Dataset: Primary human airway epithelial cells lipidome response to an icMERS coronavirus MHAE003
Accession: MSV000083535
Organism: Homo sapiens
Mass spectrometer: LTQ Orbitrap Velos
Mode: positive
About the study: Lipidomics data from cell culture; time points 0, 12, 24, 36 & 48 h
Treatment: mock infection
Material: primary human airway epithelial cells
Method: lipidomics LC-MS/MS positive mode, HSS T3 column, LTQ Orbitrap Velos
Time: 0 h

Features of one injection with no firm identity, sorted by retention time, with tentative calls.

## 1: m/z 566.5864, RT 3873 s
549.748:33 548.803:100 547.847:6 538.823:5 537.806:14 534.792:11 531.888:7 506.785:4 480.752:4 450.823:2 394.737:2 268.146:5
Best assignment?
Likely inorganic or metal-containing ion.

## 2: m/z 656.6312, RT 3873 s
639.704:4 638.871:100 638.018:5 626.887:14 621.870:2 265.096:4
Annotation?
Likely inorganic or metal-containing ion.

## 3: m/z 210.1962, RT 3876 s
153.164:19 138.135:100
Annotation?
Ion formula C12H24N3+; adduct and structure open. A better scan would help confirm this. Some main peaks are unassigned, so the spectrum may be mixed.

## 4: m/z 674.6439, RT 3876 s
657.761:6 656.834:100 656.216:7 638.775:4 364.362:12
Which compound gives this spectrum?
Tentative composition C44H84NO3+. A better scan would help confirm this. Some main peaks are unassigned, so the spectrum may be mixed.

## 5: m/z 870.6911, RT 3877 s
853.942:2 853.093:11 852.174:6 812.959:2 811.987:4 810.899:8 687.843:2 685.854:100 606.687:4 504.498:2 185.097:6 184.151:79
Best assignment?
Tentative composition C50H97NO8P+. Some main peaks are unassigned, so the spectrum may be mixed.

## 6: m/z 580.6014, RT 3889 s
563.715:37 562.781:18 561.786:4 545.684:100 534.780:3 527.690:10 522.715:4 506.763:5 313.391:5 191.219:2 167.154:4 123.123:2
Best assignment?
Ion formula C38H78NO2+; adduct and structure open. A better scan would help confirm this. Some main peaks are unassigned, so the spectrum may be mixed.

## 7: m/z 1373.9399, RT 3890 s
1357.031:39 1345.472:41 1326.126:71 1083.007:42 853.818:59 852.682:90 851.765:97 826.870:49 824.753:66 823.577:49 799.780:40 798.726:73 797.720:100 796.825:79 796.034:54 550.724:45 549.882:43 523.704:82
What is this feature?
Tentative composition C75H139O17P2+. This ion alone may not settle the call. Some main peaks are unassigned, so the spectrum may be mixed.

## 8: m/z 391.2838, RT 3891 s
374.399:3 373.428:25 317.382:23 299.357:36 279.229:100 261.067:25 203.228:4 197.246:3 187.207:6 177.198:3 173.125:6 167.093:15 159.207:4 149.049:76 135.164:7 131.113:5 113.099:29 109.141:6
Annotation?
Tentative composition C24H39O4+. A better scan would help confirm this. Some main peaks are unassigned, so the spectrum may be mixed.

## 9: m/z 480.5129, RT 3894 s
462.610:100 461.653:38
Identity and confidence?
Tentative composition C32H66NO+. A better scan would help confirm this.

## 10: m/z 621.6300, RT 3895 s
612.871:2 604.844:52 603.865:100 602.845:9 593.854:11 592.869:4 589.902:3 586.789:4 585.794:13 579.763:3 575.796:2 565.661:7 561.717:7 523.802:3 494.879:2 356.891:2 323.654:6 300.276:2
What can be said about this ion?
Likely inorganic or metal-containing ion.

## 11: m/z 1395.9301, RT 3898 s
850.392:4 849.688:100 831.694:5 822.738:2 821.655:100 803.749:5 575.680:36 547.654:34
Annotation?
Tentative composition C75H138NaO17P2+. A better scan would help confirm this. Some main peaks are unassigned, so the spectrum may be mixed.

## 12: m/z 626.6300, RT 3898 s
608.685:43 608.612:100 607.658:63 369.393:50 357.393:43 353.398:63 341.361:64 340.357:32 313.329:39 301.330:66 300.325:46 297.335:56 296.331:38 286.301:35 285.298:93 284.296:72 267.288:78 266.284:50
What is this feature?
No confident formula. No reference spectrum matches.

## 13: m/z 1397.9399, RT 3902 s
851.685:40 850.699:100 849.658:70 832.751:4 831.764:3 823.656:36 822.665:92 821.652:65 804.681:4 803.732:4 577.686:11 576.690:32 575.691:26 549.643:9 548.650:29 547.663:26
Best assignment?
Tentative composition C75H138NaO17P2+. What was isolated is the M+2 isotope of that ion.

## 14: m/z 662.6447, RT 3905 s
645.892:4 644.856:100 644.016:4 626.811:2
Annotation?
Likely inorganic or metal-containing ion.

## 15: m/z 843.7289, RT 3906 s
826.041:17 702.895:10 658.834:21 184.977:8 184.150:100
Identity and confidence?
Tentative composition C49H100N2O6P+. A better scan would help confirm this. Some main peaks are unassigned, so the spectrum may be mixed.

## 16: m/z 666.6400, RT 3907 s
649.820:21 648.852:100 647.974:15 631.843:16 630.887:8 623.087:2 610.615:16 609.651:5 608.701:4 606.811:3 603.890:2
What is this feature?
Tentative composition C42H84NO4+. A better scan would help confirm this.

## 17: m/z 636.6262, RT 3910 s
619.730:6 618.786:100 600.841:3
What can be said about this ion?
Tentative composition C41H82NO3+. A better scan would help confirm this. Some main peaks are unassigned, so the spectrum may be mixed.

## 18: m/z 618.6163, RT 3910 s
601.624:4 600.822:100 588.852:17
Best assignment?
Ion formula C41H80NO2+; adduct and structure open. A better scan would help confirm this. Some main peaks are unassigned, so the spectrum may be mixed.

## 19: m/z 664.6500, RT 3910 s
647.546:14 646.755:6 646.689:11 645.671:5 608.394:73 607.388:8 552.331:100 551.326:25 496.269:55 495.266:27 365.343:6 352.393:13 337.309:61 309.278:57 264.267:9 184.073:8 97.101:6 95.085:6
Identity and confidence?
Tentative composition C43H84NO3+. What was isolated is the M+2 isotope of that ion.

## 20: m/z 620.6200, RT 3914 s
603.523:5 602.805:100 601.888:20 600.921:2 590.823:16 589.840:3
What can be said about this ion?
Likely inorganic or metal-containing ion.

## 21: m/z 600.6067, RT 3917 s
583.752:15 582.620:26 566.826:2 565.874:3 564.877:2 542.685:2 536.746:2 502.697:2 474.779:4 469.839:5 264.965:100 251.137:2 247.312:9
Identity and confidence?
Likely inorganic or metal-containing ion.

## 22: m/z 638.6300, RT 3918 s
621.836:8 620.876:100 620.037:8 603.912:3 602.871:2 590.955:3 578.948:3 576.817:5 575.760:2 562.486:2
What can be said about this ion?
Likely inorganic or metal-containing ion.

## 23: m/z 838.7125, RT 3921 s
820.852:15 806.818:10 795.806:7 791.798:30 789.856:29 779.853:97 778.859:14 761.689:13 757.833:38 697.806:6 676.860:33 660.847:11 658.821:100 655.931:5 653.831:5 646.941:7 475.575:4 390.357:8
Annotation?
Ion formula C50H96NO8+; adduct and structure open. A better scan would help confirm this. Some main peaks are unassigned, so the spectrum may be mixed.

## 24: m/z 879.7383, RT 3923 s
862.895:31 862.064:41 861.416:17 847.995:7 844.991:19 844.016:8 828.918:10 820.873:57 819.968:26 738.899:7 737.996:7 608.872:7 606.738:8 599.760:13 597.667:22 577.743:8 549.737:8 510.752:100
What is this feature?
Tentative composition C52H99N2O8+. This ion alone may not settle the call.

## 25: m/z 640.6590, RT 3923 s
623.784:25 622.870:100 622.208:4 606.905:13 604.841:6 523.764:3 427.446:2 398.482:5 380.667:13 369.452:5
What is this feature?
Likely inorganic or metal-containing ion.
